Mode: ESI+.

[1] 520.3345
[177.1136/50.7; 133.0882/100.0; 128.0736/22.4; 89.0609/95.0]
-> Likely undecaethylene glycol, OCCOCCOCCOCCOCCOCCOCCOCCOCCOCCOCCO (C22H46O12, [M+NH4]+). Likely class: Organooxygen compounds. (p = 0.88). Eluted at 3.2 min.
Ranked candidates for C22H46O12 [M+NH4]+: undecaethylene glycol, OCCOCCOCCOCCOCCOCCOCCOCCOCCOCCOCCO: 88% | something else: 12%

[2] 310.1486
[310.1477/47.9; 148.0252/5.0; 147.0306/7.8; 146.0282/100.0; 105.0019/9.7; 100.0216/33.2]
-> Fragment formulas: 146.0282 C5H8NO2S+, 105.0019 C3H5O2S+, 100.0216 C4H6NS+. Best ion formula, uncertain: C16H24NO3S+. (p = 0.51). Eluted at 2.4 min.
Ranked candidates for C16H23NO3S [M+H]+: CCC(C)(C)c1ccc(OCC2NC(C(=O)O)CS2)cc1: 16% | Cc1ccc(C(C)(C)C)c(OCC2NC(C(=O)O)CS2)c1: 6% | something else: 78%

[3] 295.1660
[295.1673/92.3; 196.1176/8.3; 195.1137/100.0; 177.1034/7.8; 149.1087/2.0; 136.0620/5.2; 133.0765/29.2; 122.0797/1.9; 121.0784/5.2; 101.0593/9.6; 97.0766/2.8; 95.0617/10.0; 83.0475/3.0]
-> Best ion formula, uncertain: C15H23N2O4+. (p = 0.61). Eluted at 2.4 min.

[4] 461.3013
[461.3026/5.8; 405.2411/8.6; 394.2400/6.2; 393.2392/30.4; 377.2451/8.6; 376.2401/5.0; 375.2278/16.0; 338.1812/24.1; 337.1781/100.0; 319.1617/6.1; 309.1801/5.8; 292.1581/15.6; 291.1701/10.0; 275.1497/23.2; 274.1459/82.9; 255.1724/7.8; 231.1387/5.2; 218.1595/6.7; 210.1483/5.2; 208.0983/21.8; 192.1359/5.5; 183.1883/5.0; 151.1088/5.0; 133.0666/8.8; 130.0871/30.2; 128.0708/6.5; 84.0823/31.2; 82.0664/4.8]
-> Mass differences fit C5H8 to 393.2392. Assigned ions: 393.2392 C21H33N2O5+, 337.1781 C17H25N2O5+, 274.1459 C16H20NO3+, 84.0823 C5H10N+. Likely formula C26H40N2O5 ([M+H]+, ion C26H41N2O5+). (p = 0.85). Eluted at 5.0 min.

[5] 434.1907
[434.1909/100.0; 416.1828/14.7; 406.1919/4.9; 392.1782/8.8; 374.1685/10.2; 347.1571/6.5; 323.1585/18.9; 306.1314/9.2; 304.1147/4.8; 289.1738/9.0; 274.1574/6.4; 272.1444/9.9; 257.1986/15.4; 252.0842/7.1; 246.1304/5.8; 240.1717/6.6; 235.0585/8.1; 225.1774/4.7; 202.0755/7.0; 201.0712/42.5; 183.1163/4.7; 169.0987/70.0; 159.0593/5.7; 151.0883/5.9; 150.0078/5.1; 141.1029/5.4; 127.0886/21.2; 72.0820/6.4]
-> Mass differences fit H2O to 416.1828. Likely formula C17H31N5O4S2 ([M+H]+, ion C17H32N5O4S2+). Likely class: Carboxylic acids and derivatives. (p = 0.83). Eluted at 0.4 min.

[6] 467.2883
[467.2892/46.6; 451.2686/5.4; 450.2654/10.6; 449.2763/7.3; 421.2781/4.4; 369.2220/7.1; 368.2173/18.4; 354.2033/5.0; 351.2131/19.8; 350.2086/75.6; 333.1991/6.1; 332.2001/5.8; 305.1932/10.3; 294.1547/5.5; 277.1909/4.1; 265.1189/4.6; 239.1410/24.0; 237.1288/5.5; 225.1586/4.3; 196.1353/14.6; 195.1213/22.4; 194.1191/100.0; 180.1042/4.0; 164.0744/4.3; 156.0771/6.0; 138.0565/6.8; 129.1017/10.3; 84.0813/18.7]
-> Mass differences fit NH3 to 450.2654. Tentative formulas, best first: C23H39N4O6+ (75% of fragment height). If right, neutral C23H38N4O6, [M+H]+. Under C23H39N4O6+: fragment formulas: 350.2086 C18H28N3O4+, 239.1410 C12H19N2O3+, 194.1191 C11H16NO2+, 84.0813 C5H10N+. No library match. Eluted at 4.0 min.

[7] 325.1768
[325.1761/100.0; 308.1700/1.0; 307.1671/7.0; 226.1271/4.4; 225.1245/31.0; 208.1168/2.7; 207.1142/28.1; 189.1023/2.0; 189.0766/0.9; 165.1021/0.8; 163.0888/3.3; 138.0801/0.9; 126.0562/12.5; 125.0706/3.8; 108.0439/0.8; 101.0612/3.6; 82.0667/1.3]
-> Mass differences fit H2O to 307.1671. Likely formula C16H24N2O5 ([M+H]+, ion C16H25N2O5+). This scan alone may not settle the call. (p = 0.73). Eluted at 2.8 min.
Ranked candidates for C16H24N2O5 [M+H]+: Z-DAP(BOC)-OL, CC(C)(C)OC(=O)NCC(CO)NC(=O)OCc1ccccc1: 9% | CC(C)(C)OC(=O)NC(CO)CNC(=O)OCc1ccccc1: 6% | something else: 85%

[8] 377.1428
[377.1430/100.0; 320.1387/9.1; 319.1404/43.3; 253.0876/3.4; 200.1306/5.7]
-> Best ion formula, uncertain: C14H26NaO10+. (p = 0.59). Eluted at 2.7 min.

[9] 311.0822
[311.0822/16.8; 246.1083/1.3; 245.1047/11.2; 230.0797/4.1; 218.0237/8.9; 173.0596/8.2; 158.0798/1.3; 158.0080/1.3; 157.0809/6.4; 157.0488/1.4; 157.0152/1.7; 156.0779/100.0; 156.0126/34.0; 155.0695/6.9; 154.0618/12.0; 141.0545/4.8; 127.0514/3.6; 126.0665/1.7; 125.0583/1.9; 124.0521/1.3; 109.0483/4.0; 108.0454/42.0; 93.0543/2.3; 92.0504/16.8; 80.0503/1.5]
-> Main product ions: 156.0779 C6H10N3O2+, 156.0126 C6H6NO2S+, 108.0454 C6H6NO+, 92.0504 C6H6N+. Likely Sulfadimethoxine, COc1cc(NS(=O)(=O)c2ccc(N)cc2)nc(OC)n1 (C12H14N4O4S, [M+H]+). Likely class: Benzene and substituted derivatives. (p = 0.79). Eluted at 3.9 min.
Ranked candidates for C12H14N4O4S [M+H]+: Sulfadimethoxine, COc1cc(NS(=O)(=O)c2ccc(N)cc2)nc(OC)n1: 79% | sulphamoprine, COc1cc(OC)nc(NS(=O)(=O)c2ccc(N)cc2)n1: 9% | Sulfadoxine, COc1ncnc(NS(=O)(=O)c2ccc(N)cc2)c1OC: 5% | something else: 7%

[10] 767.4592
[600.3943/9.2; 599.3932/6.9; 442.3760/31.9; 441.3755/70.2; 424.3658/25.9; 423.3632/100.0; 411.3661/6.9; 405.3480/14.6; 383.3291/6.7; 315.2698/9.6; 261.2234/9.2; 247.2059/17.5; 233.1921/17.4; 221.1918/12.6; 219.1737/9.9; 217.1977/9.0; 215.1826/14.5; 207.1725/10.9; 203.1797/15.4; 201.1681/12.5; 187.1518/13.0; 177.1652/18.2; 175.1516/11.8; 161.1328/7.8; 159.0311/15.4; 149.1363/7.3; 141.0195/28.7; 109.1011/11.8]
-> Likely Soyasaponin IV, CC1(C)CC(O)C2(C)CCC3(C)C(=CCC4C5(C)CCC(OC6OC(C(=O)O)C(O)C(O)C6OC6OCC(O)C(O)C6O)C(C)(CO)C5CCC43C)C2C1 or a close isomer (C41H66O13, [M+H]+). Another ion of the same compound would help confirm this. (p = 0.74). Eluted at 5.4 min.

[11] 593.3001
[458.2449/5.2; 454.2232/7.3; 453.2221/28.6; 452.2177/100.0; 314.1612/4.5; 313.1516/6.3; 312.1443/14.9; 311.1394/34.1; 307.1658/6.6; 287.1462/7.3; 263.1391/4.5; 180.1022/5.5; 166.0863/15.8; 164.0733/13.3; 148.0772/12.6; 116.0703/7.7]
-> Likely formula C32H40N4O7 ([M+H]+, ion C32H41N4O7+). Eluted at 3.6 min.

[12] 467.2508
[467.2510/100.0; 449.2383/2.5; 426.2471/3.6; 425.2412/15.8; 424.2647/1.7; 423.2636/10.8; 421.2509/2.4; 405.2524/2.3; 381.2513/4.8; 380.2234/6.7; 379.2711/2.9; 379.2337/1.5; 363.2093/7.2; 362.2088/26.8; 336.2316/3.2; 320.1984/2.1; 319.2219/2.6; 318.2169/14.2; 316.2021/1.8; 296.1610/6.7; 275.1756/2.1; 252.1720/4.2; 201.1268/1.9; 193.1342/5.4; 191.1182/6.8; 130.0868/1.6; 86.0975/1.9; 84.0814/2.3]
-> Mass differences fit C2H2O to 425.2412, CO2 to 423.2636, C3H2O3 to 381.2513. Fragment formulas: 425.2412 C20H33N4O6+, 423.2636 C21H35N4O5+, 362.2088 C19H28N3O4+, 193.1342 C11H17N2O+. Best ion formula, uncertain: C22H35N4O7+. (p = 0.58). Eluted at 2.6 min.
Ranked candidates for C22H34N4O7 [M+H]+: CC(=O)NC(CCCCN=c1ccn(CCCCC(NC(C)=O)C(=O)O)c(C)c1O)C(=O)O: 23% | something else: 77%

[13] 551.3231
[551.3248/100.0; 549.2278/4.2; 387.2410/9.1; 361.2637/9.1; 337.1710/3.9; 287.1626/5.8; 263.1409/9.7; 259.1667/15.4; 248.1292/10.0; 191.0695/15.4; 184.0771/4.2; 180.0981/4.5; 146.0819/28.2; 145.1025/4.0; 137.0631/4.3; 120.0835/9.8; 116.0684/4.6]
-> Peaks explained: 259.1667 C12H23N2O4+, 146.0819 C6H12NO3+. Likely formula C31H42N4O5 ([M+H]+, ion C31H43N4O5+). (p = 0.80). Eluted at 3.5 min.
Ranked candidates for C31H42N4O5 [M+H]+: COc1ccc(C=CC(=O)N2CCCCN(C=O)CCCNC(c3ccccc3)CC(=O)NCCC2)cc1OC (in silico): 17% | something else: 83%

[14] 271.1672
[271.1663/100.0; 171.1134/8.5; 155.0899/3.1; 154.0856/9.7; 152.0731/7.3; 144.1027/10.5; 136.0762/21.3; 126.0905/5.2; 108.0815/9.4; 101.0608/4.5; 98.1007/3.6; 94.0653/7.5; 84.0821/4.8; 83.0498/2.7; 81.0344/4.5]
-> Fragment formulas: 144.1027 C7H14NO2+, 136.0762 C8H10NO+. Likely formula C13H22N2O4 ([M+H]+, ion C13H23N2O4+). (p = 0.76). Eluted at 2.2 min.
Ranked candidates for C13H22N2O4 [M+H]+: O=C(O)CCCCN=CCC=NCCCCC(=O)O (in silico): 10% | something else: 90%

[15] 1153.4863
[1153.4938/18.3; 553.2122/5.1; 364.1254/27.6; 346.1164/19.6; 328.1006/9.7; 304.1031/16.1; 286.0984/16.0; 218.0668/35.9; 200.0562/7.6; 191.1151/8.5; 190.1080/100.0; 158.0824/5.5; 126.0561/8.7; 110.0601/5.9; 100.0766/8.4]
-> Low-mass fragments fit 158.0824 C7H12NO3+, 126.0561 C6H8NO2+, 100.0766 C5H10NO+. No confident formula. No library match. Eluted at 2.6 min.

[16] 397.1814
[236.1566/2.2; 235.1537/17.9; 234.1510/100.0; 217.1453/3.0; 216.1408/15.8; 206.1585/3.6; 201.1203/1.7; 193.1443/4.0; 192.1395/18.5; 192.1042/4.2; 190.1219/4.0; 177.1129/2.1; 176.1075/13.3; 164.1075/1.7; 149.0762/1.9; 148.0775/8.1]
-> Assigned ions: 234.1510 C14H20NO2+, 216.1408 C14H18NO+, 192.1395 C12H18NO+, 192.1042 C11H14NO2+, 176.1075 C11H14NO+, 148.0775 C9H10NO+. Best ion formula, uncertain: C19H29N2O5S+. Likely class: Carboxylic acids and derivatives. (p = 0.81). Eluted at 3.7 min.

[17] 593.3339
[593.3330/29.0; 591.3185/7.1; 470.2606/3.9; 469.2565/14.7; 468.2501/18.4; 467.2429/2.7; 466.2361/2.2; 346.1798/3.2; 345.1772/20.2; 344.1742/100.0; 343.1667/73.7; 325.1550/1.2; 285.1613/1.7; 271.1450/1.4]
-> Likely formula C33H44N4O6 ([M+H]+, ion C33H45N4O6+). Likely class: Tetrapyrroles and derivatives. (p = 0.73). Eluted at 4.1 min.
Ranked candidates for C33H44N4O6 [M+H]+: CCC1=C(C)C(Cc2[nH]c(C=C3N=C(CC4NC(=O)C(C)C4CC)C(C)=C3CCC(=O)O)c(CCC(=O)O)c2C)NC1=O (in silico): 16% | something else: 84%

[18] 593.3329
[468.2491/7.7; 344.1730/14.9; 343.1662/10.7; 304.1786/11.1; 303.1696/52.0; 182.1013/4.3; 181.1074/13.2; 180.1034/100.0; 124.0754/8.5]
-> Peaks explained: 343.1662 C19H23N2O4+, 304.1786 C14H26NO6+, 303.1696 C12H23N4O5+, 180.1034 C10H14NO2+. Tentatively Urobilinogen, CCC1=C(C)C(Cc2[nH]c(Cc3[nH]c(CC4NC(=O)C(C)=C4CC)c(C)c3CCC(=O)O)c(CCC(=O)O)c2C)NC1=O (C33H44N4O6, [M+H]+). Likely class: Tetrapyrroles and derivatives. (p = 0.65). Eluted at 5.4 min.
Ranked candidates for C33H44N4O6 [M+H]+: Urobilinogen, CCC1=C(C)C(Cc2[nH]c(Cc3[nH]c(CC4NC(=O)C(C)=C4CC)c(C)c3CCC(=O)O)c(CCC(=O)O)c2C)NC1=O: 65% | CCC1=C(C)C(Cc2[nH]c(Cc3[nH]c(CC4NC(=O)C(CC)=C4C)c(C)c3CCC(=O)O)c(CCC(=O)O)c2C)NC1=O: 6% | something else: 29%

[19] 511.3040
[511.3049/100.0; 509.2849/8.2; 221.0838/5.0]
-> Composition C29H44NaO6+; not identified further. This scan alone may not settle the call. Eluted at 4.9 min.

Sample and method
Source: Mus musculus
Acquired on: maXis
Material: fecal pellet
Method: C18 UHPLC maXis positive
Genotype: TH-Cre
Extract: 50% methanol
Time: post-injection day 9
Treatment: DREADD stimulation
Latitude and longitude as deposited: 34.15 N, 118.14 W
Dataset: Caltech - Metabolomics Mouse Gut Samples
Keywords: mouse, fecal, cecum
Repository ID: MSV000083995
